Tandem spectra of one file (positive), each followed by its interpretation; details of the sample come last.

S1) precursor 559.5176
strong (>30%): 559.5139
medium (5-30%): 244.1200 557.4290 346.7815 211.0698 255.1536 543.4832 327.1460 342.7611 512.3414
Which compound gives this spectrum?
Best ion formula, uncertain: C34H68N2NaO2+. This ion alone may not settle the call. Eluted at 8.5 min.

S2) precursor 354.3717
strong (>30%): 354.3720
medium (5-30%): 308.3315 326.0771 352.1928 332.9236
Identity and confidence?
Best ion formula, uncertain: C23H48NO+. Eluted at 9.6 min.

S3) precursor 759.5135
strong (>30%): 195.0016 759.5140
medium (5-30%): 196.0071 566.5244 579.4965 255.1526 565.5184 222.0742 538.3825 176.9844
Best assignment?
Ion C39H77NaO10P+, likely [M+Na]+ of C39H77O10P; structure open. Eluted at 8.2 min.
Peak formulas, by exact mass: 759.5140 precursor | 195.0016 C3H9NaO6P+

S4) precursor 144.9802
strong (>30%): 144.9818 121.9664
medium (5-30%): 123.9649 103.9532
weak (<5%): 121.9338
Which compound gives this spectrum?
Probably not a sample metabolite as such: iron adduct ion, FeC3H7NO2+. A better scan would help confirm this. Eluted at 9.0 min.

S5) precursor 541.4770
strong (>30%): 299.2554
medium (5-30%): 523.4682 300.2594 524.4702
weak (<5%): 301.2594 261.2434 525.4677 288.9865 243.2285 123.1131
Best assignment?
Ion C33H65O5+, likely [M+H]+ of C33H64O5; structure open. A better scan would help confirm this. Eluted at 8.8 min.
Peak formulas, by exact mass: 523.4682 C33H63O4+ (H2O lost) | 299.2554 C18H35O3+

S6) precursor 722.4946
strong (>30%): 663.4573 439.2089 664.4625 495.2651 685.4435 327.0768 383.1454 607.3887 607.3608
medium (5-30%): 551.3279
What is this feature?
Best ion formula, uncertain: C44H69NO5P+. Eluted at 9.4 min.

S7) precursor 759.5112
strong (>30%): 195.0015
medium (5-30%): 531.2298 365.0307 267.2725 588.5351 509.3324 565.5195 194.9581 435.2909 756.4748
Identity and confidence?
Best ion formula, uncertain: C39H77NaO10P+. Eluted at 8.8 min.
Peak formulas, by exact mass: 195.0015 C3H9NaO6P+

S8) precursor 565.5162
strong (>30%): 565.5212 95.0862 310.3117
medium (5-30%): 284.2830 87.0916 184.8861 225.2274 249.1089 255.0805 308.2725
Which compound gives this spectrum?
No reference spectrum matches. No formula scored well. Fragments with one fitting formula: 95.0862 C7H11+, 87.0916 C4H11N2+. Eluted at 9.6 min.

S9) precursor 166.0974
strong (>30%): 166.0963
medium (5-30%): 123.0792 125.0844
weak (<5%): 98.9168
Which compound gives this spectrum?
Best ion formula, uncertain: C8H12N3O+. A better scan would help confirm this. Eluted at 8.7 min.

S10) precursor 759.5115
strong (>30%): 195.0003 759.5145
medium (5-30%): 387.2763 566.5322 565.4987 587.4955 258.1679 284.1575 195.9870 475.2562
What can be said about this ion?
Best ion formula, uncertain: C39H77NaO10P+. Eluted at 9.9 min.

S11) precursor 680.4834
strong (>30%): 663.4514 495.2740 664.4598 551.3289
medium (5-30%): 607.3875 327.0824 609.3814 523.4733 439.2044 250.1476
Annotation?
[M+NH4]+ of C42H63O4P; best candidate, uncertain: Tris(2,4-di-tert-butylphenyl)phosphate, CC(C)(C)c1ccc(OP(=O)(Oc2ccc(C(C)(C)C)cc2C(C)(C)C)Oc2ccc(C(C)(C)C)cc2C(C)(C)C)c(C(C)(C)C)c1. A better scan would help confirm this. Eluted at 9.3 min.
Peak formulas, by exact mass: 663.4514 C42H64O4P+ (NH3 lost) | 607.3875 C38H56O4P+ (C4H11N lost) | 551.3289 C34H48O4P+ (C8H19N lost) | 439.2044 C26H32O4P+
Possible structures for C42H63O4P [M+NH4]+ (probability): 58% Tris(2,4-di-tert-butylphenyl)phosphate, CC(C)(C)c1ccc(OP(=O)(Oc2ccc(C(C)(C)C)cc2C(C)(C)C)Oc2ccc(C(C)(C)C)cc2C(C)(C)C)c(C(C)(C)C)c1 | 42% none of these

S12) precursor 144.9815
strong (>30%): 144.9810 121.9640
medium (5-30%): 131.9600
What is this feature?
Likely inorganic or metal-containing ion. Eluted at 9.5 min.

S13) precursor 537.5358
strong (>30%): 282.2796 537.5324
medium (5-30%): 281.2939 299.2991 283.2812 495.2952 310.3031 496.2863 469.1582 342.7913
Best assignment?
Tentatively N-[2-(hexadecanoylamino)ethyl]hexadecanamide, CCCCCCCCCCCCCCCC(=O)NCCNC(=O)CCCCCCCCCCCCCCC or a related isomer (C34H68N2O2, [M+H]+). Eluted at 8.5 min.
Peak formulas, by exact mass: 537.5324 precursor | 282.2796 C18H36NO+ | 281.2939 C18H37N2+
Possible structures for C34H68N2O2 [M+H]+ (probability): 69% N-[2-(hexadecanoylamino)ethyl]hexadecanamide, CCCCCCCCCCCCCCCC(=O)NCCNC(=O)CCCCCCCCCCCCCCC | 31% none of these

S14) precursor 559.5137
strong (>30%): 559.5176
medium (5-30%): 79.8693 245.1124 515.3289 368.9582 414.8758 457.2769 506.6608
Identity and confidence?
Ion formula C34H68N2NaO2+; adduct and structure open. This ion alone may not settle the call. Eluted at 8.5 min.

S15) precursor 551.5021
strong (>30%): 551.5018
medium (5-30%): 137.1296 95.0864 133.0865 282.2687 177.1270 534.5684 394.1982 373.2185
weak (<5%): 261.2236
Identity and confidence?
Best ion formula, uncertain: C35H67O4+. This ion alone may not settle the call. Eluted at 9.3 min.

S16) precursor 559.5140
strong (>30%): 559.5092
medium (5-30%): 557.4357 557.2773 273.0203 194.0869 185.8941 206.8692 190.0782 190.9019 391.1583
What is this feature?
Ion formula C34H68N2NaO2+; adduct and structure open. This ion alone may not settle the call. Eluted at 8.6 min.

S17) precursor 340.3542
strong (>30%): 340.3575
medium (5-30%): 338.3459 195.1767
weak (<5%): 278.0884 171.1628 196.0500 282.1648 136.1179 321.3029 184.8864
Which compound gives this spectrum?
Ion formula C22H46NO+; adduct and structure open. A better scan would help confirm this. Eluted at 8.7 min.

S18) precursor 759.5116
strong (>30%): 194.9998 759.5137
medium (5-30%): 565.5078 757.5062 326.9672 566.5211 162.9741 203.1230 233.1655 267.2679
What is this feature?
Ion C39H77NaO10P+, likely [M+Na]+ of C39H77O10P; structure open. Eluted at 8.8 min.
Peak formulas, by exact mass: 759.5137 precursor | 267.2679 C18H35O+

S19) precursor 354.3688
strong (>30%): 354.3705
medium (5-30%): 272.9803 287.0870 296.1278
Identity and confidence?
Best ion formula, uncertain: C23H48NO+. A better scan would help confirm this. Eluted at 9.5 min.

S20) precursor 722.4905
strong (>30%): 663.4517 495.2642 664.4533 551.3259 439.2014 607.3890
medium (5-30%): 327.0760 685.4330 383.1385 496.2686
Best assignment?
Best ion formula, uncertain: C44H69NO5P+. Eluted at 9.2 min.
Peak formulas, by exact mass: 663.4517 C42H64O4P+ (C2H5NO lost) | 607.3890 C38H56O4P+ (C6H13NO lost) | 551.3259 C34H48O4P+ (C10H21NO lost) | 495.2642 C30H40O4P+ | 439.2014 C26H32O4P+

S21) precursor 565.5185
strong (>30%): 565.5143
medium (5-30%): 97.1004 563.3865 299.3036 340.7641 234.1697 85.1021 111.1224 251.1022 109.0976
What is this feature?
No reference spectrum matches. No formula scored well. Fragments with one fitting formula: 97.1004 C7H13+, 85.1021 C6H13+. Eluted at 8.5 min.

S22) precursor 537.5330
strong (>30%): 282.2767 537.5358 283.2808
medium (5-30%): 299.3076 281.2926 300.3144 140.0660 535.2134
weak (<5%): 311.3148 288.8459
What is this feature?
Tentatively N-[2-(hexadecanoylamino)ethyl]hexadecanamide, CCCCCCCCCCCCCCCC(=O)NCCNC(=O)CCCCCCCCCCCCCCC or a related isomer (C34H68N2O2, [M+H]+). Class: Fatty Acyls. Eluted at 8.5 min.
Peak formulas, by exact mass: 537.5358 precursor | 299.3076 C18H39N2O+ | 282.2767 C18H36NO+ | 281.2926 C18H37N2+
Possible structures for C34H68N2O2 [M+H]+ (probability): 65% N-[2-(hexadecanoylamino)ethyl]hexadecanamide, CCCCCCCCCCCCCCCC(=O)NCCNC(=O)CCCCCCCCCCCCCCC | 35% none of these

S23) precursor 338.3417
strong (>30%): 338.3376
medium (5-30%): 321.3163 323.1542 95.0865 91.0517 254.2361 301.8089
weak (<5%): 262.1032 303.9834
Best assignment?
Best ion formula, uncertain: C22H44NO+. Eluted at 8.9 min.

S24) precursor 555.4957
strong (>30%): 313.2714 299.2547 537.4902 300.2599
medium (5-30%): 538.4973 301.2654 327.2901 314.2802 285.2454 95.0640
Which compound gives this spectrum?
Best ion formula, uncertain: C34H67O5+. Eluted at 9.1 min.
Peak formulas, by exact mass: 537.4902 C34H65O4+ (H2O lost) | 327.2901 C20H39O3+ | 313.2714 C19H37O3+ | 299.2547 C18H35O3+

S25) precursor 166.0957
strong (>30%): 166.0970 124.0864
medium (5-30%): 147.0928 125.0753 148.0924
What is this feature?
Ion C8H12N3O+, likely [M+H]+ of C8H11N3O; structure open. A better scan would help confirm this. Eluted at 8.7 min.
Peak formulas, by exact mass: 166.0970 precursor | 124.0864 C6H10N3+ (C2H2O lost)

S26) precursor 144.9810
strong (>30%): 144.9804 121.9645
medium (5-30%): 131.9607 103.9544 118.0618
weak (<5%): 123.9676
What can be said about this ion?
Likely inorganic or metal-containing ion. Eluted at 9.5 min.

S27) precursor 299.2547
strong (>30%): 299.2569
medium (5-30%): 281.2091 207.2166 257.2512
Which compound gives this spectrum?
Best ion formula, uncertain: C18H35O3+. A better scan would help confirm this. Eluted at 8.8 min.

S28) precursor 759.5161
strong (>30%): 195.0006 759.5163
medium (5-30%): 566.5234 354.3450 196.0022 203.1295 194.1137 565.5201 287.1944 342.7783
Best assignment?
Ion C39H77NaO10P+, likely [M+Na]+ of C39H77O10P; structure open. A better scan would help confirm this. Eluted at 9.8 min.

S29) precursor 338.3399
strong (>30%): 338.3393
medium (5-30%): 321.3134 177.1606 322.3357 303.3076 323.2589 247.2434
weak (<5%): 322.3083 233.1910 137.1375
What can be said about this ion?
Ion formula C22H44NO+; adduct and structure open. A better scan would help confirm this. Eluted at 8.4 min.

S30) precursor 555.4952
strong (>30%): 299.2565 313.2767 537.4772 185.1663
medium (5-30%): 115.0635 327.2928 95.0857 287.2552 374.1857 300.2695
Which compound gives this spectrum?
Best ion formula, uncertain: C34H67O5+. Eluted at 9.1 min.

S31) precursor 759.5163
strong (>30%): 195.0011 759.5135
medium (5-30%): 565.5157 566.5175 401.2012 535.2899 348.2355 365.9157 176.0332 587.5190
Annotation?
Best ion formula, uncertain: C39H77NaO10P+. Eluted at 8.3 min.
Peak formulas, by exact mass: 759.5135 precursor | 195.0011 C3H9NaO6P+

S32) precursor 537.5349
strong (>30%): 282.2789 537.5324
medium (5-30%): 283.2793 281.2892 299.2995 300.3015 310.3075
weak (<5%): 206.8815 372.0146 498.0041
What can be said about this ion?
Tentatively N-[2-(hexadecanoylamino)ethyl]hexadecanamide, CCCCCCCCCCCCCCCC(=O)NCCNC(=O)CCCCCCCCCCCCCCC or a related isomer (C34H68N2O2, [M+H]+). A better scan would help confirm this. Eluted at 8.5 min.
Peak formulas, by exact mass: 537.5324 precursor | 310.3075 C20H40NO+ | 282.2789 C18H36NO+
Possible structures for C34H68N2O2 [M+H]+ (probability): 63% N-[2-(hexadecanoylamino)ethyl]hexadecanamide, CCCCCCCCCCCCCCCC(=O)NCCNC(=O)CCCCCCCCCCCCCCC | 37% none of these

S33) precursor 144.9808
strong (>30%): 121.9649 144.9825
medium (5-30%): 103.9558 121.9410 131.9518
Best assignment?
Likely inorganic or metal-containing ion. Eluted at 9.0 min.

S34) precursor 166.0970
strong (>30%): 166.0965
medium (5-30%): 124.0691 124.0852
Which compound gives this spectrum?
Best ion formula, uncertain: C8H12N3O+. A better scan would help confirm this. Eluted at 8.6 min.

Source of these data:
Species: Staphylococcus aureus
Mass spectrometer: maXis
Preparation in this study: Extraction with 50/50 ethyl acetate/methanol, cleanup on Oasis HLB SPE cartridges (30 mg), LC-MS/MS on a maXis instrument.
Material: bacterial isolate extract
Extract: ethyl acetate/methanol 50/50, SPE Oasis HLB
Clinical group: atopic dermatitis
Data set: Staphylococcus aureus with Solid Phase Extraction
Keywords: metabolomics, LC-MS
